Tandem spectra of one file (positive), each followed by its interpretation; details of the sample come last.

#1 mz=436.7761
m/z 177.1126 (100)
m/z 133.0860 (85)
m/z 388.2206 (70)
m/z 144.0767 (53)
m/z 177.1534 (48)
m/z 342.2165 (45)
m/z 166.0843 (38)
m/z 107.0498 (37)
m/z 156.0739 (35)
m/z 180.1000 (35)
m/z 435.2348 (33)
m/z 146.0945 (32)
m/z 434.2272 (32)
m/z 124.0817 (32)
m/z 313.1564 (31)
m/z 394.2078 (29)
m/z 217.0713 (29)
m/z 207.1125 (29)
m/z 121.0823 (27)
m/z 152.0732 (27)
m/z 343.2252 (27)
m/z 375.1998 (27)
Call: Fragments with one fitting formula: 133.0860 C6H13O3+, 107.0498 C7H7O+. Commonly read as 133.0860 (polyethylene glycol unit), though other structures fit. tR 4.8 min.

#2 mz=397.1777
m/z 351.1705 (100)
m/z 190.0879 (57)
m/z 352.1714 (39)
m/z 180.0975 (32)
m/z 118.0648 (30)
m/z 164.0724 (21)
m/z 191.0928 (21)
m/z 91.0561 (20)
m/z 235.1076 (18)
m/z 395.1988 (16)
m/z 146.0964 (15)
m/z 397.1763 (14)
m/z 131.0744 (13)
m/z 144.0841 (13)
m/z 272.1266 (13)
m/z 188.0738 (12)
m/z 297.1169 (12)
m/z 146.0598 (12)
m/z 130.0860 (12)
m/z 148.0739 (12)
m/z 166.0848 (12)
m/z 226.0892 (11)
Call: Composition C22H25N2O5+; not identified further. This scan alone may not settle the call. tR 4.8 min.

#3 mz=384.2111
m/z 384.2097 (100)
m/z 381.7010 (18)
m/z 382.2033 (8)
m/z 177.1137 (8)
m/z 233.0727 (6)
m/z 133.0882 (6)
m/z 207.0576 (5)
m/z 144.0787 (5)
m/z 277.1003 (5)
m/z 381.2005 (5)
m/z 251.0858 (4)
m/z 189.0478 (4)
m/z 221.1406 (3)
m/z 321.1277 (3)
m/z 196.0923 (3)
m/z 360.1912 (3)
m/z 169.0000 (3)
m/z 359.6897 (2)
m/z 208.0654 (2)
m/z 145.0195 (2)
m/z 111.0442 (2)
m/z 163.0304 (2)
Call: Fragments with one fitting formula: 111.0442 C6H7O2+. tR 4.4 min.

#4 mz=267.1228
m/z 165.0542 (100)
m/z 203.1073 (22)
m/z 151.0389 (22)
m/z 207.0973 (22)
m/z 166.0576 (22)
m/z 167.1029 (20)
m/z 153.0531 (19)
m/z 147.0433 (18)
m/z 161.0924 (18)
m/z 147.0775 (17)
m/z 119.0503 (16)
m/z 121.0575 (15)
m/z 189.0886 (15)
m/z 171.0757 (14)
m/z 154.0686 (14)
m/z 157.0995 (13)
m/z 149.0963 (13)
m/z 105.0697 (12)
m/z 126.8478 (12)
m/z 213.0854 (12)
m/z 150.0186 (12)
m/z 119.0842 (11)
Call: Likely formula C14H18O5 ([M+H]+, ion C14H19O5+). Some main peaks are unassigned, so the spectrum may be mixed. tR 5.0 min.

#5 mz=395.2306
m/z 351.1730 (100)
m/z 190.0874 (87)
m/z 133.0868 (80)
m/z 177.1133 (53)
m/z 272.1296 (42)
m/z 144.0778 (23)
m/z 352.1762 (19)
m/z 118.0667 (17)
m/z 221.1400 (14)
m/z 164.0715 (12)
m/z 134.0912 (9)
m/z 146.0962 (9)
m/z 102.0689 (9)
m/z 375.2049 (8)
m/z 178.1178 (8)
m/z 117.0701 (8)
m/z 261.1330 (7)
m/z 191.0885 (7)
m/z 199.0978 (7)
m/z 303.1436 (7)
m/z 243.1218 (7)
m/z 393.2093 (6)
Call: Fragments with one fitting formula: 146.0962 C10H12N+, 117.0701 C9H9+. tR 4.5 min.

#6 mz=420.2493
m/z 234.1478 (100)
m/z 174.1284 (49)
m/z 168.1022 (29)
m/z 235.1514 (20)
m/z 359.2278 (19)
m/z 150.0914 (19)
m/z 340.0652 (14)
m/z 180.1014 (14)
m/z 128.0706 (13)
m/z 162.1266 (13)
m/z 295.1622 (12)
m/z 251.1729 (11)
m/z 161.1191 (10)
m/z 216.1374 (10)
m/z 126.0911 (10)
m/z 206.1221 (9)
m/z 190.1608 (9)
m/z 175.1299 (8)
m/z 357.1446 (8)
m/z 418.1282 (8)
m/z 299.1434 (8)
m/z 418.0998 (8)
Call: Best ion formula, uncertain: C22H34N3O5+. This scan alone may not settle the call. (p = 0.74). tR 5.0 min.
Assigned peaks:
  295.1622: C15H23N2O4+
  251.1729: C14H23N2O2+
  234.1478: C14H20NO2+
  216.1374: C14H18NO+
  180.1014: C10H14NO2+
  168.1022: C9H14NO2+
  162.1266: C11H16N+
  161.1191: C11H15N+•
  150.0914: C9H12NO+
  128.0706: C6H10NO2+
  126.0911: C7H12NO+

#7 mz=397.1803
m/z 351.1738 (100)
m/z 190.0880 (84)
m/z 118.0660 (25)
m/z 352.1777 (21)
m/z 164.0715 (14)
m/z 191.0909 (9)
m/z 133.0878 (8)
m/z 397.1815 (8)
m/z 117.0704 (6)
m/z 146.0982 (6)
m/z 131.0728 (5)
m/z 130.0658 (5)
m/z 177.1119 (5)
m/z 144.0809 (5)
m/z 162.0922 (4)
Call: Losses from the precursor: CH2O2 to 351.1738. Fragments with one fitting formula: 117.0704 C9H9+. tR 4.5 min.

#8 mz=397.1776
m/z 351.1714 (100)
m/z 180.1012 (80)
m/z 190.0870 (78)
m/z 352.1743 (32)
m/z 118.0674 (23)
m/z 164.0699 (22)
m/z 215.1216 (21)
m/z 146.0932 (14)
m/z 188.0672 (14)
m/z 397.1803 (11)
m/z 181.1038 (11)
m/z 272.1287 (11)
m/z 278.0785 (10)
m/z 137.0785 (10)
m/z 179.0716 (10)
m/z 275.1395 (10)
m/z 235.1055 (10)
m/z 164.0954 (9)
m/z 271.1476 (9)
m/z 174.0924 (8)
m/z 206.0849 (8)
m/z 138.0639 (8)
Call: Best ion formula, uncertain: C19H29N2O5S+. (p = 0.53). tR 4.8 min.
Assigned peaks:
  397.1803: precursor
  351.1714: C18H27N2O3S+ loss of CH2O2
  275.1395: C15H19N2O3+
  271.1476: C13H23N2O2S+
  235.1055: C12H15N2O3+
  215.1216: C10H19N2OS+
  206.0849: C8H16NO3S+
  180.1012: C10H14NO2+
  164.0699: C9H10NO2+
  118.0674: C5H12NS+

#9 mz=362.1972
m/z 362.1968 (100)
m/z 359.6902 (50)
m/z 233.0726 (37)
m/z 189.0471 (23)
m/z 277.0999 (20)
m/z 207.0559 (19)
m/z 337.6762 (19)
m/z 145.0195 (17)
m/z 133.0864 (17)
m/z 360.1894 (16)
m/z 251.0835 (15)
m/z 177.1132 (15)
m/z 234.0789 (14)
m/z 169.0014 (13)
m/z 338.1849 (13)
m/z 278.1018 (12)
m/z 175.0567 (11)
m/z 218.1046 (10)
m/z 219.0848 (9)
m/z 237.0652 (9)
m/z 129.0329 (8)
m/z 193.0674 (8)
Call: Fragments with one fitting formula: 133.0864 C6H13O3+. Commonly read as 133.0864 (polyethylene glycol unit), though other structures fit. tR 4.4 min.

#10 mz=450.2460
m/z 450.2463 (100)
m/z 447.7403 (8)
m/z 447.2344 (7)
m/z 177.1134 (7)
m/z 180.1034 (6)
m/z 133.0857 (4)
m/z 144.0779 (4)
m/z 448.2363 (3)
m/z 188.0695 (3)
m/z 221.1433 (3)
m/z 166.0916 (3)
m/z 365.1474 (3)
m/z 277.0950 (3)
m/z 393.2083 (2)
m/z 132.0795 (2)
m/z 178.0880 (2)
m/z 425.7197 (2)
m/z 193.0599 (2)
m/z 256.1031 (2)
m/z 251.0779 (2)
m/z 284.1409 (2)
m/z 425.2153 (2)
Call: Fragments with one fitting formula: 133.0857 C6H13O3+, 132.0795 C9H10N+. Commonly read as 133.0857 (polyethylene glycol unit), though other structures fit. tR 4.7 min.

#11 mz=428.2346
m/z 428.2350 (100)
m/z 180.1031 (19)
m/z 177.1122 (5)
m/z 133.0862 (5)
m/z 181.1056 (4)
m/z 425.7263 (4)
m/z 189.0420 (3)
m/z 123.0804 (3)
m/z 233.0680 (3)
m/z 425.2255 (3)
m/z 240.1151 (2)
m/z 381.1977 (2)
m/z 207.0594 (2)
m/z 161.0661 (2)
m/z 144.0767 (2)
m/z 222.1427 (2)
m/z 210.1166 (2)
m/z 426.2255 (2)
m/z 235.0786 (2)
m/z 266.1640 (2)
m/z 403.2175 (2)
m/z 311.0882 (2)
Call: Fragments with one fitting formula: 133.0862 C6H13O3+, 123.0804 C8H11O+. Commonly read as 133.0862 (polyethylene glycol unit), though other structures fit. tR 4.6 min.

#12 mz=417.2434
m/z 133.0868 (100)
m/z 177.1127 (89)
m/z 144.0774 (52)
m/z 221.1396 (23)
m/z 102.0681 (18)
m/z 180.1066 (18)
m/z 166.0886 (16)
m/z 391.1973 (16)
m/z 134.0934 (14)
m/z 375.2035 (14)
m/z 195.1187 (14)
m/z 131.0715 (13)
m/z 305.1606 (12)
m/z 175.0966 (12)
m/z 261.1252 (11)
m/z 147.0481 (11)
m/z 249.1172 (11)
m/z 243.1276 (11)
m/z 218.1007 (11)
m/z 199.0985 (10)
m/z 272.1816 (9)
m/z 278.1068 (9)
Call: No annotation. tR 4.6 min.

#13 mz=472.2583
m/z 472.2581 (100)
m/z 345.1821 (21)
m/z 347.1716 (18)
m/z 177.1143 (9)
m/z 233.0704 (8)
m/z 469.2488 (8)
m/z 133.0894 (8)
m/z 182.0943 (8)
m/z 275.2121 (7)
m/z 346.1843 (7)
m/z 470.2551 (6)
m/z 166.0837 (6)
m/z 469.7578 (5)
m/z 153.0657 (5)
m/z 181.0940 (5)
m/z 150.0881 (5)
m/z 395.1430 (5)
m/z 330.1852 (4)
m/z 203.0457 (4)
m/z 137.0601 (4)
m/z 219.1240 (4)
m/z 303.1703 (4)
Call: Fragments with one fitting formula: 137.0601 C8H9O2+. tR 4.8 min.

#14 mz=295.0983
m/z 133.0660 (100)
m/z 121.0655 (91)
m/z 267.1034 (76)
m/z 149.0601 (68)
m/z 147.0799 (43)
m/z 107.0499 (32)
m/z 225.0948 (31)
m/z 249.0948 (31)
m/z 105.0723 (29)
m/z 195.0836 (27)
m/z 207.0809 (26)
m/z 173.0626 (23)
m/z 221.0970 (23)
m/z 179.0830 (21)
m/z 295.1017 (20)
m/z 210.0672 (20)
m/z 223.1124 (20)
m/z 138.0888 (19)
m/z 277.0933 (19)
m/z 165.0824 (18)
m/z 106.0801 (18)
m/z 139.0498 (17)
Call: Losses from the precursor: CO to 267.1034, C2H2O3 to 221.0970. tR 4.7 min.

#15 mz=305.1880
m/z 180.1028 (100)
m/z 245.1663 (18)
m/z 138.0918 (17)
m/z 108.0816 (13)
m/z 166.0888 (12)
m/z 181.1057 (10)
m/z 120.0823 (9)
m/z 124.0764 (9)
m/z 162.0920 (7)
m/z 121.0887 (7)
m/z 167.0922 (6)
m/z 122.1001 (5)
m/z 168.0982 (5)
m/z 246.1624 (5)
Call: Losses from the precursor: C2H4O2 to 245.1663. Fragments with one fitting formula: 138.0918 C8H12NO+. tR 4.6 min.

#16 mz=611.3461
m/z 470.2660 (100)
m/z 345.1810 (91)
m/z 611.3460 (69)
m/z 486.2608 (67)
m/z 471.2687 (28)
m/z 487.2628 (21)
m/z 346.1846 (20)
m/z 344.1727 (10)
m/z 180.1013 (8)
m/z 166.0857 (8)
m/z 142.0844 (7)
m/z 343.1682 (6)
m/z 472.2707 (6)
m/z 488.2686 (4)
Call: Formula candidates: C30H51N4O7S+ 0.18. tR 4.9 min.

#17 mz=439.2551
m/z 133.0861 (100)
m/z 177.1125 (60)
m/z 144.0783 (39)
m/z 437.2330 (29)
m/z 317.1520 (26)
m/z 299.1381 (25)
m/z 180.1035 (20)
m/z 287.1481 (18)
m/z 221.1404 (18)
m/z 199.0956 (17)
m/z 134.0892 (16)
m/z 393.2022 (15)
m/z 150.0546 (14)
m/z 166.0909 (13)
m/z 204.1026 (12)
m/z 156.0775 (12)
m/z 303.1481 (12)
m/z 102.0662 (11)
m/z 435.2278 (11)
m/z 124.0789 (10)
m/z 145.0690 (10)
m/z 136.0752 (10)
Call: Fragments with one fitting formula: 133.0861 C6H13O3+. Commonly read as 133.0861 (polyethylene glycol unit), though other structures fit. tR 4.7 min.

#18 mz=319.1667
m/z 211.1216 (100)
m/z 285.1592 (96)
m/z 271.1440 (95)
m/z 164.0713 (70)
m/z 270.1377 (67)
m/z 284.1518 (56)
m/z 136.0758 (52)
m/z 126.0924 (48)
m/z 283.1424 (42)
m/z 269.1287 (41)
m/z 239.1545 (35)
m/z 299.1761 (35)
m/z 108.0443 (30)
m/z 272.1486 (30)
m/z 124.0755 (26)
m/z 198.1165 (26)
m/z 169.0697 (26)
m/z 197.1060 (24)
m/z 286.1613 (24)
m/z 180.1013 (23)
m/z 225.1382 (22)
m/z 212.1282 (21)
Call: Fragments with one fitting formula: 136.0758 C8H10NO+, 124.0755 C7H10NO+, 108.0443 C6H6NO+. Commonly read as 136.0758 (tyrosine immonium), though other structures fit. tR 5.0 min.

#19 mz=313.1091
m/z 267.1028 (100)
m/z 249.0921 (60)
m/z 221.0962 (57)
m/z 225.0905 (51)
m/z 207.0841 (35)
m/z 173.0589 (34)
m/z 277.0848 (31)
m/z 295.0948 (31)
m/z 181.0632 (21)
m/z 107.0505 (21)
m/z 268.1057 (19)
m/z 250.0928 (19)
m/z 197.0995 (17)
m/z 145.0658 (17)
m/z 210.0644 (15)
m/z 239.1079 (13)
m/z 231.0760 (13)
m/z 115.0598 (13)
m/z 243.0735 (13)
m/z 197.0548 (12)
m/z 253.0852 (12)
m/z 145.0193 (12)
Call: Losses from the precursor: CH2O2 to 267.1028, CH2O2 + H2O to 249.0921, C2H2O3 to 239.1079. tR 4.8 min.

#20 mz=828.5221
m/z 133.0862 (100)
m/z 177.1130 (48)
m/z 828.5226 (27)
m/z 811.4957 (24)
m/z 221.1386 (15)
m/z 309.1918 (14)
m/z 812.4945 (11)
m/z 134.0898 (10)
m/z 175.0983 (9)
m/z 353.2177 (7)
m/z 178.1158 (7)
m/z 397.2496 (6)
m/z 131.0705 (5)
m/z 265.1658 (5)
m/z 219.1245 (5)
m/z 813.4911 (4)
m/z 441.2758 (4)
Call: Losses from the precursor: NH3 to 811.4957. Fragments with one fitting formula: 133.0862 C6H13O3+, 131.0705 C6H11O3+. Commonly read as 133.0862 (polyethylene glycol unit), though other structures fit. tR 4.6 min.

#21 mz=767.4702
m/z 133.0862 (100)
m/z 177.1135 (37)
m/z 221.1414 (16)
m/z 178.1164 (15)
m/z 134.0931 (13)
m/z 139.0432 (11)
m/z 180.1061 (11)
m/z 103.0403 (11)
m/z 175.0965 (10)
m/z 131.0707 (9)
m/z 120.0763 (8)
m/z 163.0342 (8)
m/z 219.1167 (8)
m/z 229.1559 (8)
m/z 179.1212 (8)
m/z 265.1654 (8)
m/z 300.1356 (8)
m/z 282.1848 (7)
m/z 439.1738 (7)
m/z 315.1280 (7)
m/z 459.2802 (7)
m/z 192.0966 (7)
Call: Fragments with one fitting formula: 133.0862 C6H13O3+, 131.0707 C6H11O3+. Commonly read as 133.0862 (polyethylene glycol unit), though other structures fit. tR 4.6 min.

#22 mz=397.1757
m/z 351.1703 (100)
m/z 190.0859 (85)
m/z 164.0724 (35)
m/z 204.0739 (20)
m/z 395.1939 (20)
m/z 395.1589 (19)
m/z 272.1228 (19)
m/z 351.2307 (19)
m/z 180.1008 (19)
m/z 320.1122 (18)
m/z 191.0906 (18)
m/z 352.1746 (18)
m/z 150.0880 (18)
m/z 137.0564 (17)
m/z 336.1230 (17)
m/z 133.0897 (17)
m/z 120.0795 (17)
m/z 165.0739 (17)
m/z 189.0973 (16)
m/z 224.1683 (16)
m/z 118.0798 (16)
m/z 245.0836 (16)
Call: [M+H]+ of C22H24N2O5; probably Benazeprilat, O=C(O)CN1C(=O)C(NC(CCc2ccccc2)C(=O)O)CCc2ccccc21 or a near isomer. (p = 0.80). tR 4.9 min.
Chance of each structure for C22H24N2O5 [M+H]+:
  80% Benazeprilat, O=C(O)CN1C(=O)C(NC(CCc2ccccc2)C(=O)O)CCc2ccccc21
  5% CC1(NC(CCc2ccccc2)C(=O)O)Cc2ccccc2N(CC(=O)O)C1=O
  3% CC(C(=O)O)N1C(=O)C(NC(CCc2ccccc2)C(=O)O)Cc2ccccc21
  12% something else
Assigned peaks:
  351.1703: C21H23N2O3+ loss of CH2O2
  336.1230: C20H18NO4+ loss of C2H7NO
  245.0836: C17H11NO+•
  190.0859: C11H12NO2+
  180.1008: C10H14NO2+
  120.0795: C8H10N+

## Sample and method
Source: Homo sapiens
MS platform: maXis
Study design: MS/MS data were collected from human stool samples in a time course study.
Material: stool
Method: maXis instrument, MS/MS
Study: Human Stool Study from Human Stool
Tags: Human, Time Course, Stool
Accession: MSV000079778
